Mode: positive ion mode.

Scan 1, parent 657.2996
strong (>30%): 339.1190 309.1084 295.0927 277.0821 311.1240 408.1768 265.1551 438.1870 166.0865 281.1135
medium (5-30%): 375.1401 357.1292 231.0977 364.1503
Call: No formula scored well. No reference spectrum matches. Eluted at 149 s.

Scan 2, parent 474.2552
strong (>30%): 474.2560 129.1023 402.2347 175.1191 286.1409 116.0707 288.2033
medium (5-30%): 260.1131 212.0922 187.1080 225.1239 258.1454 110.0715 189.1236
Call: C20H36N5O8+; most likely C20H35N5O8 as [M+H]+. No structure assigned. A better scan would help confirm this. (p = 0.81). Eluted at 149 s.
Assigned peaks: 110.0715 C5H8N3+; 116.0707 C5H10NO2+; 175.1191 C6H15N4O2+; 187.1080 C8H15N2O3+; 189.1236 C8H17N2O3+; 212.0922 C10H14NO4+; 225.1239 C11H17N2O3+; 258.1454 C11H20N3O4+; 260.1131 C11H18NO6+; 286.1409 C12H20N3O5+; 288.2033 C12H26N5O3+; 402.2347 C17H32N5O6+; 474.2560 C20H36N5O8+ (precursor)

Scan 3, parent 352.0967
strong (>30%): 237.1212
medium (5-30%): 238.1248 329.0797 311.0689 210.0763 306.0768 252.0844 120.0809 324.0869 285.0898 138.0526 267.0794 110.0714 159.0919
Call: Small ions: 159.0919 C10H11N2+, 110.0714 C5H8N3+. No formula scored well. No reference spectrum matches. Eluted at 150 s.

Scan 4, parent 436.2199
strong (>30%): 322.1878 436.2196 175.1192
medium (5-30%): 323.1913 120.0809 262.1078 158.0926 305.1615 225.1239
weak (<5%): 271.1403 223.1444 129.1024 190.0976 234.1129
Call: Tentative composition C20H30N5O6+. (p = 0.77). Eluted at 150 s.
Assigned peaks: 158.0926 C6H12N3O2+; 175.1192 C6H15N4O2+; 190.0976 C10H12N3O+; 223.1444 C12H19N2O2+; 225.1239 C11H17N2O3+; 262.1078 C14H16NO4+; 271.1403 C11H19N4O4+; 305.1615 C15H21N4O3+; 322.1878 C15H24N5O3+; 436.2196 C20H30N5O6+ (precursor)

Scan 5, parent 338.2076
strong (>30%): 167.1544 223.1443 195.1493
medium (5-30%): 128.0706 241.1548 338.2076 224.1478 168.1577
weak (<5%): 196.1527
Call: C17H28N3O4+; most likely C17H27N3O4 as [M+H]+. No structure assigned. (p = 0.89). Eluted at 150 s.
Assigned peaks: 128.0706 C6H10NO2+; 167.1544 C10H19N2+; 195.1493 C11H19N2O+; 223.1443 C12H19N2O2+; 241.1548 C12H21N2O3+; 338.2076 C17H28N3O4+ (precursor)

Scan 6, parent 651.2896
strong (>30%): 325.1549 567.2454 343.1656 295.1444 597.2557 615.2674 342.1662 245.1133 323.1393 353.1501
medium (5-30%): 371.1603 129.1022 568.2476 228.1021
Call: C30H43N4O12+; most likely C30H42N4O12 as [M+H]+. No structure assigned. (p = 0.77). Eluted at 151 s.
Assigned peaks: 228.1021 C14H14NO2+; 245.1133 C10H17N2O5+; 295.1444 C18H19N2O2+; 323.1393 C19H19N2O3+; 325.1549 C19H21N2O3+; 342.1662 C15H24N3O6+; 343.1656 C19H23N2O4+; 353.1501 C20H21N2O4+; 371.1603 C20H23N2O5+; 597.2557 C30H37N4O9+; 615.2674 C30H39N4O10+

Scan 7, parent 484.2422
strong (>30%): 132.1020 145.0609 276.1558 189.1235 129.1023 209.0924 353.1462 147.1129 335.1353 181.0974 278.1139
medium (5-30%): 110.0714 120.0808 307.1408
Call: C21H34N5O8+; most likely C21H33N5O8 as [M+H]+. No structure assigned. (p = 0.79). Eluted at 152 s.
Assigned peaks: 110.0714 C5H8N3+; 132.1020 C6H14NO2+; 145.0609 C5H9N2O3+; 147.1129 C6H15N2O2+; 181.0974 C9H13N2O2+; 189.1235 C8H17N2O3+; 209.0924 C10H13N2O3+; 276.1558 C11H22N3O5+; 278.1139 C13H16N3O4+; 307.1408 C14H19N4O4+; 335.1353 C15H19N4O5+; 353.1462 C15H21N4O6+

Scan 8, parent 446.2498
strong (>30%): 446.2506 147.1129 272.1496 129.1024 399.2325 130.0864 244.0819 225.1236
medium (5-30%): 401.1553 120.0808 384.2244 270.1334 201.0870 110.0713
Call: C20H36N3O8+; most likely C20H35N3O8 as [M+H]+. No structure assigned. A better scan would help confirm this. (p = 0.83). Eluted at 152 s.
Assigned peaks: 110.0713 C5H8N3+; 130.0864 C6H12NO2+; 147.1129 C6H15N2O2+; 201.0870 C8H13N2O4+; 225.1236 C11H17N2O3+; 244.0819 C10H14NO6+; 270.1334 C13H20NO5+; 272.1496 C13H22NO5+; 384.2244 C19H32N2O6+•; 446.2506 C20H36N3O8+ (precursor)

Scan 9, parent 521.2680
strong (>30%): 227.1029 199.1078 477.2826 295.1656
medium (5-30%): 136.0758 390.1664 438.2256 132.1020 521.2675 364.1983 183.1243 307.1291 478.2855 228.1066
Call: Small ions: 136.0758 C8H10NO+, 132.1020 C6H14NO2+. No formula scored well. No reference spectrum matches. Eluted at 153 s.

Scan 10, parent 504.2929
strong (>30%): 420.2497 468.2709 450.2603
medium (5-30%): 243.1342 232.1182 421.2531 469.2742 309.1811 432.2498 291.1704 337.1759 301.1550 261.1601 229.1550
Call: Mass differences fit 2 H2O to 468.2709, 3 H2O to 450.2603. Ranked ion formulas (unconfirmed): C23H42N3O9+ (81% of fragment height). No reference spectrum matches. Eluted at 153 s.

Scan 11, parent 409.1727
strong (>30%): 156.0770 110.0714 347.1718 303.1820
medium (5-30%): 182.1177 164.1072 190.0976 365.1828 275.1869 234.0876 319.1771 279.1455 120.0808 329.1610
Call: Tentative composition C18H25N4O7+. May be an in-source fragment. (p = 0.55). Eluted at 154 s.
Assigned peaks: 110.0714 C5H8N3+; 156.0770 C6H10N3O2+; 164.1072 C10H14NO+; 182.1177 C10H16NO2+; 190.0976 C10H12N3O+; 234.0876 C11H12N3O3+; 275.1869 C15H23N4O+; 279.1455 C13H19N4O3+; 303.1820 C16H23N4O2+; 319.1771 C16H23N4O3+; 347.1718 C17H23N4O4+; 365.1828 C17H25N4O5+

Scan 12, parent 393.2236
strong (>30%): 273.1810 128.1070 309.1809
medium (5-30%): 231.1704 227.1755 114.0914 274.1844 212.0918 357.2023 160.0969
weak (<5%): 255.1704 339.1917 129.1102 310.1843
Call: Tentative composition C17H33N2O8+. (p = 0.55). Eluted at 155 s.
Assigned peaks: 114.0914 C6H12NO+; 128.1070 C7H14NO+; 160.0969 C7H14NO3+; 212.0918 C10H14NO4+; 227.1755 C12H23N2O2+; 231.1704 C11H23N2O3+; 255.1704 C13H23N2O3+; 273.1810 C13H25N2O4+; 309.1809 C16H25N2O4+; 357.2023 C17H29N2O6+

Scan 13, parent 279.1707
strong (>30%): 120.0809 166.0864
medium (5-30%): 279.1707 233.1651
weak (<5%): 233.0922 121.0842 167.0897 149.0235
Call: Tentatively H-Leu-Phe-OH, CC(C)CC(N)C(=O)NC(Cc1ccccc1)C(=O)O or a related isomer (C15H22N2O3, [M+H]+). (p = 0.56). Eluted at 155 s.
Assigned peaks: 149.0235 C8H5O3+; 166.0864 C9H12NO2+; 233.1651 C14H21N2O+; 279.1707 C15H23N2O3+ (precursor)

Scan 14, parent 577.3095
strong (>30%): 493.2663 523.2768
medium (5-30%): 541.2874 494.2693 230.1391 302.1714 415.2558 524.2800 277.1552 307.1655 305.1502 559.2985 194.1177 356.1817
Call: Mass differences fit 2 H2O to 541.2874, 3 H2O to 523.2768. Ranked ion formulas (unconfirmed): C25H45N4O11+ (97% of fragment height). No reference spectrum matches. Eluted at 156 s.

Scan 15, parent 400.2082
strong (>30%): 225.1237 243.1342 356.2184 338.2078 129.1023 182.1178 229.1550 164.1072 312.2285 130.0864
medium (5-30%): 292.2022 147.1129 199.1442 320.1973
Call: C18H30N3O7+; most likely C18H29N3O7 as [M+H]+. No structure assigned. A better scan would help confirm this. (p = 0.82). Eluted at 158 s.
Assigned peaks: 130.0864 C6H12NO2+; 147.1129 C6H15N2O2+; 164.1072 C10H14NO+; 182.1178 C10H16NO2+; 199.1442 C10H19N2O2+; 225.1237 C11H17N2O3+; 229.1550 C11H21N2O3+; 243.1342 C11H19N2O4+; 292.2022 C16H26N3O2+; 312.2285 C16H30N3O3+; 320.1973 C17H26N3O3+; 338.2078 C17H28N3O4+; 356.2184 C17H30N3O5+

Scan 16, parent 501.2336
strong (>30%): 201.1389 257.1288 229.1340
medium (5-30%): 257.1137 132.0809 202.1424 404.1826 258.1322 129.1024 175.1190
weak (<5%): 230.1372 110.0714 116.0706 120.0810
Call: Tentative composition C25H33N4O7+. (p = 0.59). Eluted at 158 s.
Assigned peaks: 132.0809 C9H10N+; 175.1190 C6H15N4O2+; 201.1389 C13H17N2+; 229.1340 C14H17N2O+; 257.1137 C11H17N2O5+; 257.1288 C15H17N2O2+; 404.1826 C20H26N3O6+

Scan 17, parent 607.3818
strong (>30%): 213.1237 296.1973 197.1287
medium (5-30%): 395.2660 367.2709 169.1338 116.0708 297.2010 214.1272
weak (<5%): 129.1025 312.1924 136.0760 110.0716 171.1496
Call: Tentatively CC(C)C(NC(=O)C1CCCN1)C(=O)NC(C(=O)NC(C(=O)N1CCCC1C(=O)N1CCCC1C(=O)O)C(C)C)C(C)C or a related isomer (C30H50N6O7, [M+H]+). Class: Polypeptides. (p = 0.65). Eluted at 158 s.
Ranked candidates for C30H50N6O7 [M+H]+: CC(C)C(NC(=O)C1CCCN1)C(=O)NC(C(=O)NC(C(=O)N1CCCC1C(=O)N1CCCC1C(=O)O)C(C)C)C(C)C (0.65); CC(C)C(N)C(=O)N1CCCC1C(=O)NC(C(=O)NC(C(=O)N1CCCC1C(=O)N1CCCC1C(=O)O)C(C)C)C(C)C (in silico) (0.04); none of these (0.31)
Assigned peaks: 116.0708 C5H10NO2+; 169.1338 C9H17N2O+; 197.1287 C10H17N2O2+; 213.1237 C10H17N2O3+; 296.1973 C15H26N3O3+; 312.1924 C15H26N3O4+; 367.2709 C19H35N4O3+; 395.2660 C20H35N4O4+

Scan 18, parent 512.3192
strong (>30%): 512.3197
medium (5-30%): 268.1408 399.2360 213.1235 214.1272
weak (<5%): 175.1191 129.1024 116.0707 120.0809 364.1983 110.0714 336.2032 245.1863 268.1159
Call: C23H42N7O6+; most likely C23H41N7O6 as [M+H]+. No structure assigned. (p = 0.73). Eluted at 159 s.
Assigned peaks: 110.0714 C5H8N3+; 116.0707 C5H10NO2+; 175.1191 C6H15N4O2+; 213.1235 C10H17N2O3+; 245.1863 C12H25N2O3+; 268.1159 C9H14N7O3+; 268.1408 C11H18N5O3+; 336.2032 C16H26N5O3+; 364.1983 C17H26N5O4+; 399.2360 C17H31N6O5+; 512.3197 C23H42N7O6+ (precursor)

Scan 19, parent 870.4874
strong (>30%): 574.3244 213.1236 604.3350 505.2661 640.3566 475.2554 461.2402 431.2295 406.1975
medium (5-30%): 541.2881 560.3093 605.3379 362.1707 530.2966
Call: No formula scored well. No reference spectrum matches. Eluted at 159 s.

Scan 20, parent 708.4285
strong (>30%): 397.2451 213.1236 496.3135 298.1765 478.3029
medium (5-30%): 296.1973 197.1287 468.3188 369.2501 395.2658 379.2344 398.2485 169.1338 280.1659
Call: [M+H]+ of C34H57N7O9; probably CC(C)C(NC(=O)C(NC(=O)C1CCCN1C(=O)C(N)C(C)O)C(C)C)C(=O)NC(C(=O)N1CCCC1C(=O)N1CCCC1C(=O)O)C(C)C or a near isomer. (p = 0.80). Eluted at 159 s.
Ranked candidates for C34H57N7O9 [M+H]+: CC(C)C(NC(=O)C(NC(=O)C1CCCN1C(=O)C(N)C(C)O)C(C)C)C(=O)NC(C(=O)N1CCCC1C(=O)N1CCCC1C(=O)O)C(C)C (0.80); none of these (0.20)
Assigned peaks: 169.1338 C9H17N2O+; 197.1287 C10H17N2O2+; 213.1236 C10H17N2O3+; 280.1659 C14H22N3O3+; 296.1973 C15H26N3O3+; 298.1765 C14H24N3O4+; 496.3135 C24H42N5O6+

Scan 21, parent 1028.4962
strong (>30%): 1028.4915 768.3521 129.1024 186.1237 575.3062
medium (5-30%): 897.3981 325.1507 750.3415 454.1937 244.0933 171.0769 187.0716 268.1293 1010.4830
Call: Small ions: 171.0769 C7H11N2O3+. No formula scored well. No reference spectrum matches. Eluted at 159 s.

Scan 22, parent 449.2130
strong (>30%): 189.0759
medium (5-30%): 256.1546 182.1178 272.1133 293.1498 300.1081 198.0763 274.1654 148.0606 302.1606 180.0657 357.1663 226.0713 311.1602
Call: Tentative composition C19H33N2O10+. A better scan would help confirm this. (p = 0.69). Eluted at 160 s.
Assigned peaks: 148.0606 C5H10NO4+; 180.0657 C9H10NO3+; 182.1178 C10H16NO2+; 189.0759 C8H13O5+; 198.0763 C9H12NO4+; 226.0713 C10H12NO5+; 256.1546 C13H22NO4+; 272.1133 C12H18NO6+; 274.1654 C13H24NO5+; 300.1081 C13H18NO7+; 302.1606 C14H24NO6+; 311.1602 C15H23N2O5+; 357.1663 C16H25N2O7+

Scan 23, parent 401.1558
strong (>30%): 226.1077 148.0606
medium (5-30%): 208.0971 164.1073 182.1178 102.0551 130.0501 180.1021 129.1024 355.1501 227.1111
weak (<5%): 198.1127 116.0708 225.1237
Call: C17H25N2O9+; most likely C17H24N2O9 as [M+H]+. No structure assigned. (p = 0.85). Eluted at 161 s.
Assigned peaks: 102.0551 C4H8NO2+; 130.0501 C5H8NO3+; 148.0606 C5H10NO4+; 164.1073 C10H14NO+; 180.1021 C10H14NO2+; 182.1178 C10H16NO2+; 198.1127 C10H16NO3+; 208.0971 C11H14NO3+; 226.1077 C11H16NO4+; 355.1501 C16H23N2O7+

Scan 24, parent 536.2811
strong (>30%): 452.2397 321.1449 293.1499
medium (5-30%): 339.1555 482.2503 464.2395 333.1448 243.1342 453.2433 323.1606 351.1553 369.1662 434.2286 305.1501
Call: Tentative composition C23H42N3O11+. A better scan would help confirm this. (p = 0.68). Eluted at 162 s.
Assigned peaks: 243.1342 C11H19N2O4+; 293.1499 C15H21N2O4+; 434.2286 C22H32N3O6+; 452.2397 C22H34N3O7+; 464.2395 C23H34N3O7+; 482.2503 C23H36N3O8+

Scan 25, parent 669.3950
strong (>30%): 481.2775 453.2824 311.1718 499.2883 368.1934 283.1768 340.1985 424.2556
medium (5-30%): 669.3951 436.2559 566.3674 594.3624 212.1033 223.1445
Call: C30H53N8O9+; most likely C30H52N8O9 as [M+H]+. No structure assigned. (p = 0.90). Eluted at 163 s.
Assigned peaks: 212.1033 C9H14N3O3+; 223.1445 C12H19N2O2+; 283.1768 C13H23N4O3+; 340.1985 C15H26N5O4+; 368.1934 C16H26N5O5+; 481.2775 C22H37N6O6+; 499.2883 C22H39N6O7+; 566.3674 C27H48N7O6+; 594.3624 C28H48N7O7+; 669.3951 C30H53N8O9+ (precursor)

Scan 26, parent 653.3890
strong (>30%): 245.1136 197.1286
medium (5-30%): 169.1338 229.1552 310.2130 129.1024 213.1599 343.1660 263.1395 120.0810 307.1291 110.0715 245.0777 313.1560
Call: C31H53N6O9+; most likely C31H52N6O9 as [M+H]+. No structure assigned. A better scan would help confirm this. (p = 0.75). Eluted at 164 s.
Ranked candidates for C31H52N6O9 [M+H]+: CC(C)CC(NC(=O)C(N)C(C)C)C(=O)N1CCCC1C(=O)NC(C(=O)N1CCCC1C(=O)NC(CCC(=O)O)C(=O)O)C(C)C (0.40); none of these (0.60)
Assigned peaks: 110.0715 C5H8N3+; 169.1338 C9H17N2O+; 197.1286 C10H17N2O2+; 213.1599 C11H21N2O2+; 229.1552 C11H21N2O3+; 245.1136 C10H17N2O5+; 263.1395 C14H19N2O3+; 307.1291 C15H19N2O5+; 310.2130 C16H28N3O3+; 313.1560 C18H21N2O3+

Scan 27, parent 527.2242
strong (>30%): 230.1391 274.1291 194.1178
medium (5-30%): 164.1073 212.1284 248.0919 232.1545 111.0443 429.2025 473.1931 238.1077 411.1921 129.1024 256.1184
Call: Mass differences fit 3 H2O to 473.1931. Ranked ion formulas (unconfirmed): C24H35N2O11+ (96% of fragment height). Top candidate: [M+H]+ of C24H34N2O11. If C24H35N2O11+: fragment formulas: 473.1931 C24H29N2O8+, 429.2025 C23H29N2O6+, 411.1921 C23H27N2O5+, 274.1291 C12H20NO6+, 256.1184 C12H18NO5+, 248.0919 C13H14NO4+, 238.1077 C12H16NO4+, 232.1545 C11H22NO4+, 230.1391 C11H20NO4+, 212.1284 C11H18NO3+, 194.1178 C11H16NO2+, 164.1073 C10H14NO+, 111.0443 C6H7O2+. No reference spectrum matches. Eluted at 164 s.

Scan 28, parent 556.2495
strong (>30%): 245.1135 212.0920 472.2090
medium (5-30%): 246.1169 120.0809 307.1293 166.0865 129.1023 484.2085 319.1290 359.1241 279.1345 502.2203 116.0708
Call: C25H38N3O11+; most likely C25H37N3O11 as [M+H]+. No structure assigned. A better scan would help confirm this. (p = 0.72). Eluted at 165 s.
Assigned peaks: 116.0708 C5H10NO2+; 166.0865 C9H12NO2+; 212.0920 C10H14NO4+; 245.1135 C10H17N2O5+; 279.1345 C14H19N2O4+; 307.1293 C15H19N2O5+; 319.1290 C16H19N2O5+; 472.2090 C24H30N3O7+; 484.2085 C25H30N3O7+; 502.2203 C25H32N3O8+

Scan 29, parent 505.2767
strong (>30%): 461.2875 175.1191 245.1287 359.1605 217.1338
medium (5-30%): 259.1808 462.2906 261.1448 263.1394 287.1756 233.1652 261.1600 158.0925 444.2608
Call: Tentative composition C24H37N6O6+. (p = 0.76). Eluted at 165 s.
Assigned peaks: 158.0925 C6H12N3O2+; 175.1191 C6H15N4O2+; 217.1338 C13H17N2O+; 233.1652 C14H21N2O+; 245.1287 C14H17N2O2+; 259.1808 C16H23N2O+; 261.1448 C11H21N2O5+; 261.1600 C15H21N2O2+; 263.1394 C14H19N2O3+; 287.1756 C17H23N2O2+; 359.1605 C19H23N2O5+; 444.2608 C23H34N5O4+; 461.2875 C23H37N6O4+

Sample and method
Species: Streptomyces sp. BK438
Mass spectrometer: Q Exactive
Study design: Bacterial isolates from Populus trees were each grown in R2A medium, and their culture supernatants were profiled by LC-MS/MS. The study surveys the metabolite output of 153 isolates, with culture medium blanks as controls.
Run details: strain: Streptomyces sp. BK438; material: culture supernatant; medium: R2A; method: C18 reverse phase, positive mode, Q Exactive; extract: methanol-water (1:1)
Data set: Populus trees 153 microbial isolates
Tags: Populus tree, Plant-microbiome
